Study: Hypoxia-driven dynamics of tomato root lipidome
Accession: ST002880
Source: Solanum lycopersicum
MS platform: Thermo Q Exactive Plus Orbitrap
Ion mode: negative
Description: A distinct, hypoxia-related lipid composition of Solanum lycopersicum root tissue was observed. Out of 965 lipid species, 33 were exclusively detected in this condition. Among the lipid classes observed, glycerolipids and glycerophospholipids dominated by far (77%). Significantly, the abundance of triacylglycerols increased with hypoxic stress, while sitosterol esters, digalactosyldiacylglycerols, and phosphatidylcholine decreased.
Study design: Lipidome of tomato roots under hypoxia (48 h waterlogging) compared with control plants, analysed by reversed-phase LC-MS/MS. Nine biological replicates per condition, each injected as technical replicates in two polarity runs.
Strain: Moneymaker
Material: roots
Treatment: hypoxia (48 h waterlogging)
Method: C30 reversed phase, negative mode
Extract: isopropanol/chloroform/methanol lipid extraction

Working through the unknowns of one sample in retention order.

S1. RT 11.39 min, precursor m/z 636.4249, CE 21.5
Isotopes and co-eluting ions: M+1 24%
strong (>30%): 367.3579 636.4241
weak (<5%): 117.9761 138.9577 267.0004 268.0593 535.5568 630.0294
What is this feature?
Tentative formulas, best first: C32H63NO9P- (score 0.83, explains 59%). Assuming C32H63NO9P-: main product ions: 367.3579 C24H47O2-, 268.0593 C8H15NO7P-.

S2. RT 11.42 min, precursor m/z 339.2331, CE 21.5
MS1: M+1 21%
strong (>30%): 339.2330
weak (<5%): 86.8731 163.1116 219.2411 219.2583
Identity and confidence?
Ion formula probably C23H31O2-.

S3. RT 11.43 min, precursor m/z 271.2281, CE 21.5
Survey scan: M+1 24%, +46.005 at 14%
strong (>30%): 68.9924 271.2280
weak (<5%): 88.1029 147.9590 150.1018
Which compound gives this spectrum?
Ion formula probably C16H31O3-.

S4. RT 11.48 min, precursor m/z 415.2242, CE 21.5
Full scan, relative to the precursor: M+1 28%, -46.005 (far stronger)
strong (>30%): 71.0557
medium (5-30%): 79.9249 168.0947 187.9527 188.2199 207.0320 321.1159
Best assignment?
Ion formula probably C23H31N2O5-. Another ion of the same compound would help confirm this. Some main peaks are unassigned, so the spectrum may be mixed.

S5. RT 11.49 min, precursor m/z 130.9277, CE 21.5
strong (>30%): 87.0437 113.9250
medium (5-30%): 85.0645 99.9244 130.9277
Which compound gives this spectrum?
Reads as inorganic or metal-containing ion. The spectrum may be mixed.

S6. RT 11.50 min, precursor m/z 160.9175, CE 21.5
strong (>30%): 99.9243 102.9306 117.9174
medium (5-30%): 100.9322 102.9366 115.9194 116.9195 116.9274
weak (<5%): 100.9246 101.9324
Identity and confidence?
Reads as inorganic or metal-containing ion. The spectrum may be mixed.

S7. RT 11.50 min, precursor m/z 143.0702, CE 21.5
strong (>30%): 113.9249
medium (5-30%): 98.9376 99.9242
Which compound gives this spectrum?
Reads as inorganic or metal-containing ion. The spectrum may be mixed.

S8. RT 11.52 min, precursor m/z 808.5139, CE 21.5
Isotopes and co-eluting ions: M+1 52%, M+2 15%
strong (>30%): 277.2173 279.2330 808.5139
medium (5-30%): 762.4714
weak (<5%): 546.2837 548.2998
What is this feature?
Main product ions: 279.2330 C18H31O2-, 277.2173 C18H29O2-. Likely the lipid PS 38:5 (C44H76NO10P, [M-H]-).

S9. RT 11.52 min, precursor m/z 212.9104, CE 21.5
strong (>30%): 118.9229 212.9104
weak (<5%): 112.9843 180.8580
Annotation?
Reads as inorganic or metal-containing ion.

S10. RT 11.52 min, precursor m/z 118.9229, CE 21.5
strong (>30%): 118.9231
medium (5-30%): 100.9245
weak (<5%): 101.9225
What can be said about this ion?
Reads as inorganic or metal-containing ion. A better scan would help confirm this. The spectrum may be mixed.

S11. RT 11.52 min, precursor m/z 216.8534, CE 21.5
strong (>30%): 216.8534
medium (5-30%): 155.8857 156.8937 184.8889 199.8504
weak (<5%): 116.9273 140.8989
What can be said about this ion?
Reads as inorganic or metal-containing ion.

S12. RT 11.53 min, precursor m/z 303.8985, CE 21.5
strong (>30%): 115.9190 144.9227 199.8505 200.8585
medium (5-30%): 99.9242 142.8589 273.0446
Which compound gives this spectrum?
Reads as inorganic or metal-containing ion.

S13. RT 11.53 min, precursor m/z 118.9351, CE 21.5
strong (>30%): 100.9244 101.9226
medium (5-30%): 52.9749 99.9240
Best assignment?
Reads as inorganic or metal-containing ion. A better scan would help confirm this. The spectrum may be mixed.

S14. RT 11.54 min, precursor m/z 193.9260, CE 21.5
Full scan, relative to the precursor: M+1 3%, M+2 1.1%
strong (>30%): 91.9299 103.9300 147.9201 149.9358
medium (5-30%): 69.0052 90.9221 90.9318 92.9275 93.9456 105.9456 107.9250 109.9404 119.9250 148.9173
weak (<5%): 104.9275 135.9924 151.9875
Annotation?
Reads as inorganic or metal-containing ion.

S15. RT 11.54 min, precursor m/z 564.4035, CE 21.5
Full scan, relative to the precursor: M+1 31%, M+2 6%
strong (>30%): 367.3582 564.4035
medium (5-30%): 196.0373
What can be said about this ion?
Tentatively the lipid LPE 24:0 (C29H60NO7P, [M-H]-).

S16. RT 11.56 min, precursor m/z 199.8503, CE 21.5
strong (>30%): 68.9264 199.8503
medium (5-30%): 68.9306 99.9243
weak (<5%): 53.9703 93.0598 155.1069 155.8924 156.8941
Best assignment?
Reads as inorganic or metal-containing ion.

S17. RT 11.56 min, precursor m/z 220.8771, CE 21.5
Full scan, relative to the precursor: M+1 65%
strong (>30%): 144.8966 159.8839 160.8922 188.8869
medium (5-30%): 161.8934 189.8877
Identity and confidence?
Reads as inorganic or metal-containing ion.

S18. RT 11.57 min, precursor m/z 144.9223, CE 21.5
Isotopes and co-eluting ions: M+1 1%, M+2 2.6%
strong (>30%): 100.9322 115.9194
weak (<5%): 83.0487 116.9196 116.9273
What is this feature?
Reads as inorganic or metal-containing ion.

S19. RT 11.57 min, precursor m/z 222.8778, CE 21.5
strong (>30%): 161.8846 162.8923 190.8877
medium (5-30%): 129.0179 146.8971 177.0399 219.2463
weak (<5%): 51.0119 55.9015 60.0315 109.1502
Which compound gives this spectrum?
Reads as inorganic or metal-containing ion.
